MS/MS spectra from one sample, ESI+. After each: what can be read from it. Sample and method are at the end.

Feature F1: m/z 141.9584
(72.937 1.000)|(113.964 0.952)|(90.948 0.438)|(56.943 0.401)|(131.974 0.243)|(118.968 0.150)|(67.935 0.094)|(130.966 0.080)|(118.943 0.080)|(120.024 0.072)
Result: Reads as inorganic or metal-containing ion. Retention 0.5 min.

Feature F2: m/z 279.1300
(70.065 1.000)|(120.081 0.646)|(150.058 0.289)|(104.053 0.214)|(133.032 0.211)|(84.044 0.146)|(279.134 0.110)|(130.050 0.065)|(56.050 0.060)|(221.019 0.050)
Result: Low-mass fragments fit 130.050 C5H8NO3+, 120.081 C8H10N+, 84.044 C4H6NO+, 70.065 C4H8N+, 56.050 C3H6N+. Often a marker: 120.081 (phenylalanine immonium), 70.065 (proline immonium); isomers are possible. No formula scored well. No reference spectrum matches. Retention 0.5 min.

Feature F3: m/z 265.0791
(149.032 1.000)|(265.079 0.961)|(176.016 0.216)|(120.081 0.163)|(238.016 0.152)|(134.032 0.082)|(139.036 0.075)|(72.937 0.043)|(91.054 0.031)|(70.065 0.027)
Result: Likely Thymidine, Cc1cn(C2CC(O)C(CO)O2)c(=O)[nH]c1=O (C10H14N2O5, [M+Na]+). Class: Pyrimidine nucleosides. Retention 0.5 min.
Annotated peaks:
  265.079 = C10H14N2NaO5+ precursor
  149.032 = C5H6N2NaO2+
  139.036 = C5H8NaO3+
  120.081 = C8H10N+
Chance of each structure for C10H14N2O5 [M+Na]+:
  Thymidine, Cc1cn(C2CC(O)C(CO)O2)c(=O)[nH]c1=O (75%)
  none of these (25%)

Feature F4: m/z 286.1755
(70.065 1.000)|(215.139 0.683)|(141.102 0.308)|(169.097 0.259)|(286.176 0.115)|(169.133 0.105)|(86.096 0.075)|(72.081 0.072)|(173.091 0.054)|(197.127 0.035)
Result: [M+H]+ of C13H23N3O4; a weak lead is Ala-Pro-Val, CC(N)C(=O)N1CCCC1C(=O)NC(C(=O)O)C(C)C or something close to it. Class: Carboxylic acids and derivatives. Retention 0.5 min.
Annotated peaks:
  286.176 = C13H24N3O4+ precursor
  215.139 = C10H19N2O3+
  173.091 = C7H13N2O3+
  169.133 = C9H17N2O+
  169.097 = C8H13N2O2+
  141.102 = C7H13N2O+
  86.096 = C5H12N+
  72.081 = C4H10N+
  70.065 = C4H8N+
Chance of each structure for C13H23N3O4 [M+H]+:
  Ala-Pro-Val, CC(N)C(=O)N1CCCC1C(=O)NC(C(=O)O)C(C)C (65%)
  none of these (35%)

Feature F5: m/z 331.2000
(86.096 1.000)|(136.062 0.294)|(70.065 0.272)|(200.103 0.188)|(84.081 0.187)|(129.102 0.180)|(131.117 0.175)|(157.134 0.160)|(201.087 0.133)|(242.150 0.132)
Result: Low-mass fragments fit 157.134 C8H17N2O+, 136.062 C5H6N5+, 129.102 C6H13N2O+, 86.096 C5H12N+, 84.081 C5H10N+, 70.065 C4H8N+. Often a marker: 136.062 (protonated adenine), 86.096 (leucine or isoleucine immonium), 84.081 (lysine or pipecolate immonium); isomers are possible. No formula scored well. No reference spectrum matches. Retention 0.5 min.

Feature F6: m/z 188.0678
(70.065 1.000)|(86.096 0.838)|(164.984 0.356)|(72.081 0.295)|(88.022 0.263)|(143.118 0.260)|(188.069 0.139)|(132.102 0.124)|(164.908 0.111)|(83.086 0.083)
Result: Best ion formula, uncertain: C9H11NNaO2+. This ion alone may not settle the call. Retention 0.5 min.

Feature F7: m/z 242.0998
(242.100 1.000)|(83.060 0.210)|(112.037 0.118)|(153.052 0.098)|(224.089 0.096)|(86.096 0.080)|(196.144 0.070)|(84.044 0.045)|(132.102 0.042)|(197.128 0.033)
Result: Likely pantothenic acid, CC(C)(CO)C(O)C(=O)NCCC(=O)O (C9H17NO5, [M+Na]+). Class: Organooxygen compounds. Retention 0.6 min.
Annotated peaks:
  242.100 = C9H17NNaO5+ precursor
  224.089 = C9H15NNaO4+
  153.052 = C6H10NaO3+
  132.102 = C6H14NO2+
  112.037 = C3H7NNaO2+
  86.096 = C5H12N+
  84.044 = C4H6NO+
Chance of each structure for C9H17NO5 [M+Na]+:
  pantothenic acid, CC(C)(CO)C(O)C(=O)NCCC(=O)O (88%)
  none of these (12%)

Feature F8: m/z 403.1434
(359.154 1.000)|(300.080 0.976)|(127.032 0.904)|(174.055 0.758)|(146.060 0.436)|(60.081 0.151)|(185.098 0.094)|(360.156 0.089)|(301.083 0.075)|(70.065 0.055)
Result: Neutral losses: CO2 to 359.154. Formula candidates: C19H23N4O4S+ 0.75. If right, neutral C19H22N4O4S, [M+H]+. If C19H23N4O4S+: assigned ions: 359.154 C18H23N4O2S+, 300.080 C15H14N3O2S+, 174.055 C10H8NO2+, 146.060 C9H8NO+, 127.032 C5H7N2S+, 70.065 C4H8N+, 60.081 C3H10N+. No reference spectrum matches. Retention 0.6 min.

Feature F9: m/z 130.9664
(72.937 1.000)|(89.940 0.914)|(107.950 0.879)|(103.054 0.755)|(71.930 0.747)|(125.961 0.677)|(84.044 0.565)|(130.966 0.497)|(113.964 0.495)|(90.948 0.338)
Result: Reads as inorganic or metal-containing ion. Retention 0.6 min.

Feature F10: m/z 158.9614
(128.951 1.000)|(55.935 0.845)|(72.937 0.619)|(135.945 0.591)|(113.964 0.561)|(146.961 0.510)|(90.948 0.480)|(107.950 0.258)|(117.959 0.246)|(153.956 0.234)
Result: Reads as inorganic or metal-containing ion. Retention 0.6 min.

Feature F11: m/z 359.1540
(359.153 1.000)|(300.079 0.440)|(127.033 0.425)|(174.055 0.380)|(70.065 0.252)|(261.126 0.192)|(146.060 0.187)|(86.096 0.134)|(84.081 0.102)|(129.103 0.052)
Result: Low-mass fragments fit 129.103 C6H13N2O+, 86.096 C5H12N+, 84.081 C5H10N+, 70.065 C4H8N+. Often a marker: 86.096 (leucine or isoleucine immonium), 84.081 (lysine or pipecolate immonium), 70.065 (proline immonium); isomers are possible. Formula candidates: C18H23N4O2S+ 0.12. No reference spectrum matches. Retention 0.6 min.

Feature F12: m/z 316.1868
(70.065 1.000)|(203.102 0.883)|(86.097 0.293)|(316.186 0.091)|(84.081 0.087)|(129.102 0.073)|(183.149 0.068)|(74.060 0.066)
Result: [M+H]+ of C14H25N3O5; a weak lead is Leu-Pro-Ser, CC(C)CC(N)C(=O)N1CCCC1C(=O)NC(CO)C(=O)O or something close to it. Class: Polypeptides. Retention 0.6 min.
Annotated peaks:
  316.186 = C14H26N3O5+ precursor
  203.102 = C8H15N2O4+
  183.149 = C10H19N2O+
  129.102 = C6H13N2O+
  86.097 = C5H12N+
  84.081 = C5H10N+
  74.060 = C3H8NO+
  70.065 = C4H8N+
Chance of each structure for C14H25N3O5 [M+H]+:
  Ile-Pro-Ser, CCC(C)C(N)C(=O)N1CCCC1C(=O)NC(CO)C(=O)O (30%)
  Leu-Pro-Ser, CC(C)CC(N)C(=O)N1CCCC1C(=O)NC(CO)C(=O)O (3%)
  none of these (67%)

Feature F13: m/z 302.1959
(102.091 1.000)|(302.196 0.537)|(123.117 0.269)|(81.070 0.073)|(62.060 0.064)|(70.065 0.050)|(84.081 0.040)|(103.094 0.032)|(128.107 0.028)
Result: [M+H]+ of C15H27NO5; best candidate, uncertain: CC1(C)CC(OC(=O)CCC(=O)O)CC(C)(C)N1CCO. Retention 0.6 min.
Annotated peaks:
  302.196 = C15H28NO5+ precursor
  123.117 = C9H15+
  102.091 = C5H12NO+
  81.070 = C6H9+
  70.065 = C4H8N+
  62.060 = C2H8NO+
Chance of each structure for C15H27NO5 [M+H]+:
  CC1(C)CC(OC(=O)CCC(=O)O)CC(C)(C)N1CCO (65%)
  CC1(C)CC(O)CC(C)(C)N1CCOC(=O)CCC(=O)O (5%)
  CCON1C(C)(C)CC(OC(=O)CCC(=O)O)CC1(C)C (4%)
  CC(O)N1C(C)(C)CC(OC(=O)CCC(=O)O)CC1(C)C (3%)
  none of these (23%)

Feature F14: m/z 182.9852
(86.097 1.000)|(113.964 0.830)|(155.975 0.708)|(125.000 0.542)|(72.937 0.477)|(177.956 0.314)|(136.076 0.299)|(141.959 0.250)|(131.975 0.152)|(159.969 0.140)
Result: Reads as inorganic or metal-containing ion. Retention 0.6 min.

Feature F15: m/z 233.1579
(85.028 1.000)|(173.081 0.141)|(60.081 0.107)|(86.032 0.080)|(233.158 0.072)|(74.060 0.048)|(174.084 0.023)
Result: Composition C11H22NO4+; not identified further. Class: Fatty Acyls. The selected precursor is its M+1 isotope peak. Retention 0.6 min.

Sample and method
Source: Mus musculus
MS platform: Q Exactive
Preparation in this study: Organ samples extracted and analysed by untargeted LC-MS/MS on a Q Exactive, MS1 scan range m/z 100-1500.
Material: spleen
Sex: female
Project: ABX 3D Mouse Plates 22-28
Tags: 3DMouse
Repository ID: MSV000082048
